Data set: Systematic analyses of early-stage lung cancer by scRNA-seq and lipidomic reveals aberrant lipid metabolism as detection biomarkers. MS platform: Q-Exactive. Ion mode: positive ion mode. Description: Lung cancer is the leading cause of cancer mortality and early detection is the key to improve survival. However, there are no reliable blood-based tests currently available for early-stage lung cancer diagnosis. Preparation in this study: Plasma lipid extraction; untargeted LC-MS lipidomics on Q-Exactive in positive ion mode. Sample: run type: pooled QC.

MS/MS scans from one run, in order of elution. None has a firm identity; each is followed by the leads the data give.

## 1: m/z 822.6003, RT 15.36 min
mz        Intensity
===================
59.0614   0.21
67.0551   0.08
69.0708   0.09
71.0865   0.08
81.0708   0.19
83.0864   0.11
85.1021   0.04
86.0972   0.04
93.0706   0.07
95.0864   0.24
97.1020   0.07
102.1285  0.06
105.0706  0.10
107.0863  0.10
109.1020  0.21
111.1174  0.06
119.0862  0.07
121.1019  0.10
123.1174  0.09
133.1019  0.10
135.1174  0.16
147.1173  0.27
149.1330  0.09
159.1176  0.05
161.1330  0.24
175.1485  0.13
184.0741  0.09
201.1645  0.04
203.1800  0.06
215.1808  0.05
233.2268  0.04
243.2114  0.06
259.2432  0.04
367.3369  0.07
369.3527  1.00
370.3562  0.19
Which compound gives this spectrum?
Fragments with one fitting formula: 159.1176 C12H15+, 135.1174 C10H15+, 133.1019 C10H13+, 123.1174 C9H15+, 121.1019 C9H13+, 119.0862 C9H11+, 111.1174 C8H15+, 109.1020 C8H13+, 107.0863 C8H11+, 105.0706 C8H9+, 102.1285 C6H16N+, 97.1020 C7H13+, 95.0864 C7H11+, 93.0706 C7H9+, 83.0864 C6H11+, 81.0708 C6H9+, 71.0865 C5H11+, 69.0708 C5H9+, 67.0551 C5H7+, 59.0614 C2H7N2+. Formula: undetermined. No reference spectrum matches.

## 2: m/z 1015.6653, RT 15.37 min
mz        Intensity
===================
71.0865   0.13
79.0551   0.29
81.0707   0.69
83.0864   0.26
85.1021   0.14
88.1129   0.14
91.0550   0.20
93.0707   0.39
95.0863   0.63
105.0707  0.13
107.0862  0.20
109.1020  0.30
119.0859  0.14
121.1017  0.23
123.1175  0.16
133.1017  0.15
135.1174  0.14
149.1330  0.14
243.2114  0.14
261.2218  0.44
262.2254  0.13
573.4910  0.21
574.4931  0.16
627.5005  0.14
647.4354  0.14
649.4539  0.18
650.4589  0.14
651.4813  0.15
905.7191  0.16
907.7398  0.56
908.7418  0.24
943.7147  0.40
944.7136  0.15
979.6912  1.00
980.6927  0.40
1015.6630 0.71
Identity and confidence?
Mass differences fit HCl to 979.6912. Fragments with one fitting formula: 135.1174 C10H15+, 133.1017 C10H13+, 123.1175 C9H15+, 121.1017 C9H13+, 119.0859 C9H11+, 109.1020 C8H13+, 107.0862 C8H11+, 105.0707 C8H9+, 95.0863 C7H11+, 93.0707 C7H9+, 91.0550 C7H7+, 88.1129 C5H14N+, 85.1021 C6H13+, 83.0864 C6H11+, 81.0707 C6H9+, 79.0551 C6H7+, 71.0865 C5H11+. Often a marker: 91.0550 (benzyl or tropylium); isomers are possible. Formula: undetermined. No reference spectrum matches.

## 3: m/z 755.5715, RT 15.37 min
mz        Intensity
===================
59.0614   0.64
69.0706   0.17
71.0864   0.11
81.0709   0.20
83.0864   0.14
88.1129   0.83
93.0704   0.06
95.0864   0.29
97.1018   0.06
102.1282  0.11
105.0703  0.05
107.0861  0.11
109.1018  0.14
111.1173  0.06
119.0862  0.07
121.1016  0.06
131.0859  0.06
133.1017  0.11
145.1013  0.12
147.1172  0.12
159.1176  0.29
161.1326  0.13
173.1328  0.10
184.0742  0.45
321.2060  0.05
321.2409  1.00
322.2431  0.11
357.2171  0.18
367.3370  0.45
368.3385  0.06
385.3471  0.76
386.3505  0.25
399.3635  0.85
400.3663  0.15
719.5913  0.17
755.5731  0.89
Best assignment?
Fragments with one fitting formula: 159.1176 C12H15+, 133.1017 C10H13+, 121.1016 C9H13+, 119.0862 C9H11+, 111.1173 C8H15+, 109.1018 C8H13+, 107.0861 C8H11+, 105.0703 C8H9+, 102.1282 C6H16N+, 97.1018 C7H13+, 95.0864 C7H11+, 93.0704 C7H9+, 88.1129 C5H14N+, 83.0864 C6H11+, 81.0709 C6H9+, 71.0864 C5H11+, 69.0706 C5H9+, 59.0614 C2H7N2+. Candidate ion formulas, none certain: C42H80N2O7P+ (96% of fragment height). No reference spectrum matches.

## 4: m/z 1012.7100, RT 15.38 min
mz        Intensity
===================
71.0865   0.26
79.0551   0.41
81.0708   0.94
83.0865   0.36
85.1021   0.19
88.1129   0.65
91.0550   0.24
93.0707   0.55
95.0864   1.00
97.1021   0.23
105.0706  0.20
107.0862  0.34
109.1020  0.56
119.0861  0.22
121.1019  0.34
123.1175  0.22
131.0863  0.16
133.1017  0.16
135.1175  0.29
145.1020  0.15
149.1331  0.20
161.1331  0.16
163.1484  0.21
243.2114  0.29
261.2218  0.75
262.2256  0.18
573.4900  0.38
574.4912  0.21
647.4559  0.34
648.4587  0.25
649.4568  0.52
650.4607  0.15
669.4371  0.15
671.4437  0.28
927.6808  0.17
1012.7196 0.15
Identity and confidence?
Fragments with one fitting formula: 149.1331 C11H17+, 145.1020 C11H13+, 135.1175 C10H15+, 133.1017 C10H13+, 131.0863 C10H11+, 123.1175 C9H15+, 121.1019 C9H13+, 119.0861 C9H11+, 109.1020 C8H13+, 107.0862 C8H11+, 105.0706 C8H9+, 97.1021 C7H13+, 95.0864 C7H11+, 93.0707 C7H9+, 91.0550 C7H7+, 88.1129 C5H14N+, 85.1021 C6H13+, 83.0865 C6H11+, 81.0708 C6H9+, 79.0551 C6H7+, 71.0865 C5H11+. Often a marker: 91.0550 (benzyl or tropylium); isomers are possible. Formula: undetermined. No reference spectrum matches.

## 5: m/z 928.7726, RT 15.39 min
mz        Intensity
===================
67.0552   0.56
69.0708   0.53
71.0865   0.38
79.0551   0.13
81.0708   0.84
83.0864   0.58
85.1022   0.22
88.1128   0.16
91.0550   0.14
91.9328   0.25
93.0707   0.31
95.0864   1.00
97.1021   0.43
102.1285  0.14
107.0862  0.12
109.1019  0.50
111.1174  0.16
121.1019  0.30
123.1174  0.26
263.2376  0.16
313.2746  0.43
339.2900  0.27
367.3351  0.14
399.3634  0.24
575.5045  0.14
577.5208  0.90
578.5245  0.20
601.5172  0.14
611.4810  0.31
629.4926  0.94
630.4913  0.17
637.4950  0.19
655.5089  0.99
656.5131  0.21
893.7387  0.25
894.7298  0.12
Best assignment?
Mass differences fit H2O + NH3 to 893.7387. Fragments with one fitting formula: 123.1174 C9H15+, 121.1019 C9H13+, 111.1174 C8H15+, 109.1019 C8H13+, 107.0862 C8H11+, 102.1285 C6H16N+, 97.1021 C7H13+, 95.0864 C7H11+, 93.0707 C7H9+, 91.0550 C7H7+, 88.1128 C5H14N+, 85.1022 C6H13+, 83.0864 C6H11+, 81.0708 C6H9+, 79.0551 C6H7+, 71.0865 C5H11+, 69.0708 C5H9+, 67.0552 C5H7+. Formula: undetermined. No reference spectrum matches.

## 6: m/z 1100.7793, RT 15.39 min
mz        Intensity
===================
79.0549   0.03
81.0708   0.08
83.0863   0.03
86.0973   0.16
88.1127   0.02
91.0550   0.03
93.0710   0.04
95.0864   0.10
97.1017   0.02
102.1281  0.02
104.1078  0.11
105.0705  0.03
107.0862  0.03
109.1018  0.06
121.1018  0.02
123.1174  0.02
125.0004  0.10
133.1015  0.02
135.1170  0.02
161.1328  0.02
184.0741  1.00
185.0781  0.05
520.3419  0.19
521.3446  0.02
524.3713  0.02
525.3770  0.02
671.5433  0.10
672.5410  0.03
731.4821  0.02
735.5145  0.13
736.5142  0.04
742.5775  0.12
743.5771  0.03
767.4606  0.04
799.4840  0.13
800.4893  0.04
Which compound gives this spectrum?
Fragments with one fitting formula: 109.1018 C8H13+, 104.1078 C5H14NO+, 95.0864 C7H11+, 86.0973 C5H12N+, 81.0708 C6H9+. Formula: undetermined. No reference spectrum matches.

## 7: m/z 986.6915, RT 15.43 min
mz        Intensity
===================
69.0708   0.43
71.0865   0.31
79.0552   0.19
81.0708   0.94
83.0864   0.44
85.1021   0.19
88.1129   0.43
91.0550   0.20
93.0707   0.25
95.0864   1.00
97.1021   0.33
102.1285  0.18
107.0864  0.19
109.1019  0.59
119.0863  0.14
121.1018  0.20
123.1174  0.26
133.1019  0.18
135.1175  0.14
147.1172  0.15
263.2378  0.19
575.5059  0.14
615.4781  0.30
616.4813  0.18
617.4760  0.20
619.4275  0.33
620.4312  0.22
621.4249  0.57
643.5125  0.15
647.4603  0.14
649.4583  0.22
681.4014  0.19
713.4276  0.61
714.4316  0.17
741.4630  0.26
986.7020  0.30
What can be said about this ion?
Fragments with one fitting formula: 135.1175 C10H15+, 133.1019 C10H13+, 123.1174 C9H15+, 121.1018 C9H13+, 119.0863 C9H11+, 109.1019 C8H13+, 107.0864 C8H11+, 102.1285 C6H16N+, 97.1021 C7H13+, 95.0864 C7H11+, 93.0707 C7H9+, 91.0550 C7H7+, 88.1129 C5H14N+, 85.1021 C6H13+, 83.0864 C6H11+, 81.0708 C6H9+, 79.0552 C6H7+, 71.0865 C5H11+, 69.0708 C5H9+. Often a marker: 91.0550 (benzyl or tropylium); isomers are possible. Formula: undetermined. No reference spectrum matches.

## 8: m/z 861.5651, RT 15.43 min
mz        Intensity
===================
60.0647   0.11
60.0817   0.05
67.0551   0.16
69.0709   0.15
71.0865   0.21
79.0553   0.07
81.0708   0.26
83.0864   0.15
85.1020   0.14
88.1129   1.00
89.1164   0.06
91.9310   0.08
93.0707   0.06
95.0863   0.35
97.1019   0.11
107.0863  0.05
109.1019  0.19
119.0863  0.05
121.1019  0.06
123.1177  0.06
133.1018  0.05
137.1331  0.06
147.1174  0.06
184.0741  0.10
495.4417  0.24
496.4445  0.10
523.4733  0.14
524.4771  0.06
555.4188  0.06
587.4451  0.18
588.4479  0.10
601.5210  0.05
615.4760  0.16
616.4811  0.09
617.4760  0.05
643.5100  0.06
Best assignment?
Fragments with one fitting formula: 147.1174 C11H15+, 137.1331 C10H17+, 133.1018 C10H13+, 123.1177 C9H15+, 121.1019 C9H13+, 109.1019 C8H13+, 107.0863 C8H11+, 97.1019 C7H13+, 95.0863 C7H11+, 93.0707 C7H9+, 88.1129 C5H14N+, 85.1020 C6H13+, 83.0864 C6H11+, 81.0708 C6H9+, 79.0553 C6H7+, 71.0865 C5H11+, 69.0709 C5H9+, 67.0551 C5H7+. Formula: undetermined. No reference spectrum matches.

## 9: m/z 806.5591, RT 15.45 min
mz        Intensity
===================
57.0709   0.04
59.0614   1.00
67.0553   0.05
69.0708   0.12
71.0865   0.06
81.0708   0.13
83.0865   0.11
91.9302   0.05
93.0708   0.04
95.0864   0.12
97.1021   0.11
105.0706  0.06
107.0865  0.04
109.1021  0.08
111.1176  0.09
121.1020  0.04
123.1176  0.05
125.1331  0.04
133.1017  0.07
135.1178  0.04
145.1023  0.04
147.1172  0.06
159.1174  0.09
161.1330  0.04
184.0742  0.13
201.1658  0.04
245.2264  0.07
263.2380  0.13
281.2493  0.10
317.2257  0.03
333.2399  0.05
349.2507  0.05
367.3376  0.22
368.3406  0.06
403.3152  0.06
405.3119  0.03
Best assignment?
Fragments with one fitting formula: 133.1017 C10H13+, 111.1176 C8H15+, 109.1021 C8H13+, 105.0706 C8H9+, 97.1021 C7H13+, 95.0864 C7H11+, 83.0865 C6H11+, 81.0708 C6H9+, 71.0865 C5H11+, 69.0708 C5H9+, 67.0553 C5H7+, 59.0614 C2H7N2+. Formula: undetermined. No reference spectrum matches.

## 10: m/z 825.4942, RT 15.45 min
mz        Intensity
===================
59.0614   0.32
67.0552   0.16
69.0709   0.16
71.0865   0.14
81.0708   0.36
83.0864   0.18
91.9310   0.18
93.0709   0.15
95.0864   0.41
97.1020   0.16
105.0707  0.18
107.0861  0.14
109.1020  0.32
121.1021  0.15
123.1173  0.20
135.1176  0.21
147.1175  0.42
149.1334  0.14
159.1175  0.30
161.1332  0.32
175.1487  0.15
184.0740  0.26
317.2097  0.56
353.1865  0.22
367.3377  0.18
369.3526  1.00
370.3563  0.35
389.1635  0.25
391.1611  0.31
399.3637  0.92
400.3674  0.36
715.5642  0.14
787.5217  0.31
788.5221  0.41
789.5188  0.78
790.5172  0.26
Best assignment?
Mass differences fit HCl to 789.5188. Fragments with one fitting formula: 161.1332 C12H17+, 159.1175 C12H15+, 149.1334 C11H17+, 147.1175 C11H15+, 135.1176 C10H15+, 123.1173 C9H15+, 121.1021 C9H13+, 109.1020 C8H13+, 107.0861 C8H11+, 105.0707 C8H9+, 97.1020 C7H13+, 95.0864 C7H11+, 93.0709 C7H9+, 83.0864 C6H11+, 81.0708 C6H9+, 71.0865 C5H11+, 69.0709 C5H9+, 67.0552 C5H7+, 59.0614 C2H7N2+. Formula: undetermined. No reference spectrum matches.

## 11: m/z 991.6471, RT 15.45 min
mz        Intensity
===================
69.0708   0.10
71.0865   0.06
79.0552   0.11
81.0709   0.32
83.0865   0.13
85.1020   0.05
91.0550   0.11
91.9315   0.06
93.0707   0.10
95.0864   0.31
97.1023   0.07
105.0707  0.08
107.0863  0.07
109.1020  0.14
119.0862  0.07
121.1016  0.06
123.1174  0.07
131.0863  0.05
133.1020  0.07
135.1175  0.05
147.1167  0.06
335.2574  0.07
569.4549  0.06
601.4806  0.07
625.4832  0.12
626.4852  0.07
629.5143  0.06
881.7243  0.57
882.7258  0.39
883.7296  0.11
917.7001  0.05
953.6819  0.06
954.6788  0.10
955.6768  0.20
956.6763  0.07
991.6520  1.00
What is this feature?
Mass differences fit HCl to 955.6768. Fragments with one fitting formula: 135.1175 C10H15+, 133.1020 C10H13+, 131.0863 C10H11+, 123.1174 C9H15+, 121.1016 C9H13+, 119.0862 C9H11+, 109.1020 C8H13+, 107.0863 C8H11+, 105.0707 C8H9+, 97.1023 C7H13+, 95.0864 C7H11+, 93.0707 C7H9+, 91.0550 C7H7+, 85.1020 C6H13+, 83.0865 C6H11+, 81.0709 C6H9+, 79.0552 C6H7+, 71.0865 C5H11+, 69.0708 C5H9+. Often a marker: 91.0550 (benzyl or tropylium); isomers are possible. Formula: undetermined. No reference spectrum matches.

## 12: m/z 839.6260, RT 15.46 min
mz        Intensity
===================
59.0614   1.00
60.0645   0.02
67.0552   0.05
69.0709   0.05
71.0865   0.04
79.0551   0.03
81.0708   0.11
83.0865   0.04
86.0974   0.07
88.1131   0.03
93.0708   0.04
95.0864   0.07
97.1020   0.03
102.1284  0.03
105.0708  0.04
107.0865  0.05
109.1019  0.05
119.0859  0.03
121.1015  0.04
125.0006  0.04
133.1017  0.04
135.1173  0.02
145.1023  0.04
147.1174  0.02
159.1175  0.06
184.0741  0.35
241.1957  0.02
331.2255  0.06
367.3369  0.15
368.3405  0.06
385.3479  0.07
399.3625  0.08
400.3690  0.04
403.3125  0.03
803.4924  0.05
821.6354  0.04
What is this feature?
Fragments with one fitting formula: 159.1175 C12H15+, 95.0864 C7H11+, 86.0974 C5H12N+, 81.0708 C6H9+, 59.0614 C2H7N2+. Formula: undetermined. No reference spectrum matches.

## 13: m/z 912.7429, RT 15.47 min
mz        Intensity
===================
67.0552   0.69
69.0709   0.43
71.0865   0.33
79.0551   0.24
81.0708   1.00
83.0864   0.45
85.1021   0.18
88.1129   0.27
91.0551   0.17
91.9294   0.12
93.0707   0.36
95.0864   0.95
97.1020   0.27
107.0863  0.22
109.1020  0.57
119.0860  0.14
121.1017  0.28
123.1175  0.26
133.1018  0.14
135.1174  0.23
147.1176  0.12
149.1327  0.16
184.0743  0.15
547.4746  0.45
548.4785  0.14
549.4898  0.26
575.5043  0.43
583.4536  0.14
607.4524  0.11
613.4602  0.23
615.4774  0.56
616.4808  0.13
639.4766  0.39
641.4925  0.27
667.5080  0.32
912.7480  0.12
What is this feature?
Fragments with one fitting formula: 147.1176 C11H15+, 135.1174 C10H15+, 133.1018 C10H13+, 123.1175 C9H15+, 121.1017 C9H13+, 119.0860 C9H11+, 109.1020 C8H13+, 107.0863 C8H11+, 97.1020 C7H13+, 95.0864 C7H11+, 93.0707 C7H9+, 91.0551 C7H7+, 88.1129 C5H14N+, 85.1021 C6H13+, 83.0864 C6H11+, 81.0708 C6H9+, 79.0551 C6H7+, 71.0865 C5H11+, 69.0709 C5H9+, 67.0552 C5H7+. Often a marker: 91.0551 (benzyl or tropylium); isomers are possible. Formula: undetermined. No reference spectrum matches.

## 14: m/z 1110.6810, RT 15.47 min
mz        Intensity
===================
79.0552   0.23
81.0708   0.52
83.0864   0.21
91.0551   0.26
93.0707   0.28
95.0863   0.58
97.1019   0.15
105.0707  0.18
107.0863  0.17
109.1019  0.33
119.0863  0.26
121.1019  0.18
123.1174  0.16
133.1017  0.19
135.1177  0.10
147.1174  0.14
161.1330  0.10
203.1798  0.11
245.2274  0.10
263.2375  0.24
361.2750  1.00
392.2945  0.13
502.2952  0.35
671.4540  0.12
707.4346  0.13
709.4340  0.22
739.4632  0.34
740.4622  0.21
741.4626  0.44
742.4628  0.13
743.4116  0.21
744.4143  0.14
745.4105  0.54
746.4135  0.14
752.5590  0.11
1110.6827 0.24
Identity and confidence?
Fragments with one fitting formula: 147.1174 C11H15+, 135.1177 C10H15+, 133.1017 C10H13+, 123.1174 C9H15+, 121.1019 C9H13+, 119.0863 C9H11+, 109.1019 C8H13+, 107.0863 C8H11+, 105.0707 C8H9+, 97.1019 C7H13+, 95.0863 C7H11+, 93.0707 C7H9+, 91.0551 C7H7+, 83.0864 C6H11+, 81.0708 C6H9+, 79.0552 C6H7+. Often a marker: 91.0551 (benzyl or tropylium); isomers are possible. Formula: undetermined. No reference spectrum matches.

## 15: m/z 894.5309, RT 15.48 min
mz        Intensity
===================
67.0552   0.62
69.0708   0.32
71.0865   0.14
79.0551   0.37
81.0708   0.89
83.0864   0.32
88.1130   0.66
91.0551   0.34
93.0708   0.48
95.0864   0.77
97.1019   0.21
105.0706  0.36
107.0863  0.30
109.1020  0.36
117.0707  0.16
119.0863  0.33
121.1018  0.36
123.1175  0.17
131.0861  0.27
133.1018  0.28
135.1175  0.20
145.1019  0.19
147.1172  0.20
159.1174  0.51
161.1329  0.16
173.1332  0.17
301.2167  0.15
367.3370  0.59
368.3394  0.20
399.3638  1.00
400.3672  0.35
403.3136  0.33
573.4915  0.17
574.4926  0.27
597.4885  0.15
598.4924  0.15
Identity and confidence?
Fragments with one fitting formula: 145.1019 C11H13+, 135.1175 C10H15+, 133.1018 C10H13+, 131.0861 C10H11+, 123.1175 C9H15+, 121.1018 C9H13+, 119.0863 C9H11+, 117.0707 C9H9+, 109.1020 C8H13+, 107.0863 C8H11+, 105.0706 C8H9+, 97.1019 C7H13+, 95.0864 C7H11+, 93.0708 C7H9+, 91.0551 C7H7+, 88.1130 C5H14N+, 83.0864 C6H11+, 81.0708 C6H9+, 79.0551 C6H7+, 71.0865 C5H11+, 69.0708 C5H9+, 67.0552 C5H7+. Often a marker: 91.0551 (benzyl or tropylium); isomers are possible. Formula: undetermined. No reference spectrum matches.

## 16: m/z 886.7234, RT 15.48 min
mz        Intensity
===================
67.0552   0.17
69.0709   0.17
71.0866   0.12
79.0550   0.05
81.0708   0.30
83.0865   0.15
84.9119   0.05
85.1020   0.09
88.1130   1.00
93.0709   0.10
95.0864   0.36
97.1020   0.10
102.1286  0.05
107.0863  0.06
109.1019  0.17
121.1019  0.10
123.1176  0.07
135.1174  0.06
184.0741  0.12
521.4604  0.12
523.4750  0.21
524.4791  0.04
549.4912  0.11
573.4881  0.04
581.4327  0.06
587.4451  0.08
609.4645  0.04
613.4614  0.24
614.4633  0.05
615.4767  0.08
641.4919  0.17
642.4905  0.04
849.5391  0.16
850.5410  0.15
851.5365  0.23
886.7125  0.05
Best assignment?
Fragments with one fitting formula: 135.1174 C10H15+, 123.1176 C9H15+, 121.1019 C9H13+, 109.1019 C8H13+, 107.0863 C8H11+, 102.1286 C6H16N+, 97.1020 C7H13+, 95.0864 C7H11+, 93.0709 C7H9+, 88.1130 C5H14N+, 85.1020 C6H13+, 83.0865 C6H11+, 81.0708 C6H9+, 71.0866 C5H11+, 69.0709 C5H9+, 67.0552 C5H7+. Formula: undetermined. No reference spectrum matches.
